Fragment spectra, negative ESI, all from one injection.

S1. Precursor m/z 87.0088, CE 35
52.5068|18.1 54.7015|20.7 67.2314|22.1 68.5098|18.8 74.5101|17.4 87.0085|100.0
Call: Best ion formula, uncertain: C3H3O3-. A better scan would help confirm this. Retention 6.6 min.

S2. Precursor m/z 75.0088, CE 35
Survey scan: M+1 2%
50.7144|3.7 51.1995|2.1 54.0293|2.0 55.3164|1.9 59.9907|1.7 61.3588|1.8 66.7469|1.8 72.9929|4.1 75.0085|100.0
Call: Ion C2H3O3-, likely [M-H]- of C2H4O3; structure open. Retention 6.5 min.

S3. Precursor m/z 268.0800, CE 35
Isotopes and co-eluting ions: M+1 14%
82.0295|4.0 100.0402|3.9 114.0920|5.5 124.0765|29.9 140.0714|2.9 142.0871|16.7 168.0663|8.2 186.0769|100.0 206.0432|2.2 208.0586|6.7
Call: Small ions: 168.0663 C8H10NO3-, 142.0871 C7H12NO2-, 124.0765 C7H10NO-, 114.0920 C6H12NO-. Formula: undetermined. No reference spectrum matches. Retention 6.4 min.

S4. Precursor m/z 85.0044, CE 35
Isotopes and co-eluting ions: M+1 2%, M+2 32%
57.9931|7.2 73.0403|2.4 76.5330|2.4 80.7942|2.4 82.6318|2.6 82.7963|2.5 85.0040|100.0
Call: Ion C2HN2O2-, likely [M-H]- of C2H2N2O2; structure open. Retention 6.4 min.

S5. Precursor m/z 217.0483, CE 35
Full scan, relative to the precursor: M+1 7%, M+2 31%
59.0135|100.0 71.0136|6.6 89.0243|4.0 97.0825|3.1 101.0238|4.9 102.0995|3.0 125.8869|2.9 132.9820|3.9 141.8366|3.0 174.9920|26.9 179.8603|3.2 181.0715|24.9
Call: Likely Mannitol, OCC(O)C(O)C(O)C(O)CO or a close isomer (C6H14O6, [M+Cl]-). Class: Organooxygen compounds. Retention 6.4 min.
Ranked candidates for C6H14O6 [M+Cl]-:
- Mannitol, OCC(O)C(O)C(O)C(O)CO: 0.78
- 2-(hydroxymethyl)pentane-1,2,3,4,5-pentol, OCC(O)C(O)C(O)(CO)CO: 0.04
- not listed: 0.18
Fragment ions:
- 59.0135 = C2H3O2- (loss of C4H11ClO4)
- 71.0136 = C3H3O2- (loss of C3H11ClO4)
- 89.0243 = C3H5O3- (loss of C3H9ClO3)
- 101.0238 = C4H5O3- (loss of C2H9ClO3)
- 181.0715 = C6H13O6- (loss of HCl)

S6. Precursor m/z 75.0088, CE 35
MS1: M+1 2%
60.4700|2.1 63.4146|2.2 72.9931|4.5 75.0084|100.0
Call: Ion formula C2H3O3-; adduct and structure open. A better scan would help confirm this. Retention 6.4 min.

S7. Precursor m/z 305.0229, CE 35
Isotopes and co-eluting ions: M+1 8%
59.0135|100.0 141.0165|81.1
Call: Reads as salt cluster ion (C8H12O8Na3-). Retention 6.5 min.

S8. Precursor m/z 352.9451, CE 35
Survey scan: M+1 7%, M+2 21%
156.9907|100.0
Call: Reads as salt cluster ion (C6H12O10PK2-). A better scan would help confirm this. Retention 6.5 min.

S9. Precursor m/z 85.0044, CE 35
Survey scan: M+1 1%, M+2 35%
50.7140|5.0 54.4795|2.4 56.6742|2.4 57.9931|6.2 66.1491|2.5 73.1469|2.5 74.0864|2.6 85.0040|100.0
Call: Ion C2HN2O2-, likely [M-H]- of C2H2N2O2; structure open. Retention 6.5 min.

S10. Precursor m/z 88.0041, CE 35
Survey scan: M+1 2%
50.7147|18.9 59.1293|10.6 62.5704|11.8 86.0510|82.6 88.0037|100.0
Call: Ion formula C2H2NO3-; adduct and structure open. A better scan would help confirm this. Retention 6.5 min.

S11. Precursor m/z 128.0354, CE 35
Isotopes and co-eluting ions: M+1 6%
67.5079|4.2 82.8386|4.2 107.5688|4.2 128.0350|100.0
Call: Ion formula C5H6NO3-; adduct and structure open. A better scan would help confirm this. Retention 6.5 min.

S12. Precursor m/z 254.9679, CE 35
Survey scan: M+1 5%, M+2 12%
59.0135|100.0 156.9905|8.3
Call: Reads as salt cluster ion (C6H9O6K2-). Retention 6.5 min.

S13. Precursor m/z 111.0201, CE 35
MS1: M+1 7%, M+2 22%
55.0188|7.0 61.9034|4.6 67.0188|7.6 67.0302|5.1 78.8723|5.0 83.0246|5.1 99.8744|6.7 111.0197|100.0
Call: Ion C4H3N2O2-, likely [M-H]- of C4H4N2O2; structure open. Retention 6.4 min.

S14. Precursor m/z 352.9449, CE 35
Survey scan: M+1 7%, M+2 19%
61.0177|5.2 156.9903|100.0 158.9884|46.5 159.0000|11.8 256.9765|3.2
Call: Reads as salt cluster ion (C6H12O10PK2-). A better scan would help confirm this. Retention 6.5 min.

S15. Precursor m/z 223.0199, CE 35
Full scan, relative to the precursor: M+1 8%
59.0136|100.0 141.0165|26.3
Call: Reads as salt cluster ion (C6H9O6Na2-). Retention 6.4 min.

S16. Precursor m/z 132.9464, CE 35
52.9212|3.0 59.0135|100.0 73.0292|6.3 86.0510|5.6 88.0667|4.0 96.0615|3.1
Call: Formula: undetermined. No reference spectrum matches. Retention 6.6 min.

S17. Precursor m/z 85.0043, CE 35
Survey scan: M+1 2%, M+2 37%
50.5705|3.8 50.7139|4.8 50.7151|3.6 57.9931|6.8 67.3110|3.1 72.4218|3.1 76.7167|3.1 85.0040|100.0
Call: Ion formula C2HN2O2-; adduct and structure open. A better scan would help confirm this. Retention 6.6 min.

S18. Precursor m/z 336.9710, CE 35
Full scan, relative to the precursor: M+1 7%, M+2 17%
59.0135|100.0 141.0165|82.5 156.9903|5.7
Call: Reads as salt cluster ion (C8H12O8NaK2-). Retention 6.6 min.

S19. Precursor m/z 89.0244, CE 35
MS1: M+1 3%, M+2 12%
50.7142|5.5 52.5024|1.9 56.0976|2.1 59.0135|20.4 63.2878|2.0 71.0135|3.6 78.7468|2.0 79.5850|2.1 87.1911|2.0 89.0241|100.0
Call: Ion formula C3H5O3-; adduct and structure open. Class: Organooxygen compounds. Possibly formed in the source. Retention 6.6 min.
Fragment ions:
- 59.0135 = C2H3O2- (loss of CH2O)
- 71.0135 = C3H3O2- (loss of H2O)
- 89.0241 = C3H5O3- precursor

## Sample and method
Organism: Homo sapiens
MS platform: Thermo Orbitrap Fusion Lumos Tribrid
Preparation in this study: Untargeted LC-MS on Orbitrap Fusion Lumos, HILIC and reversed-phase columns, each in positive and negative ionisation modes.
This injection: clinical group: leukemia; material: pre-infusion CD19 CAR-T cells; method: HILIC negative mode; outcome: Long term responders; sample source: CAR-T cells
Title: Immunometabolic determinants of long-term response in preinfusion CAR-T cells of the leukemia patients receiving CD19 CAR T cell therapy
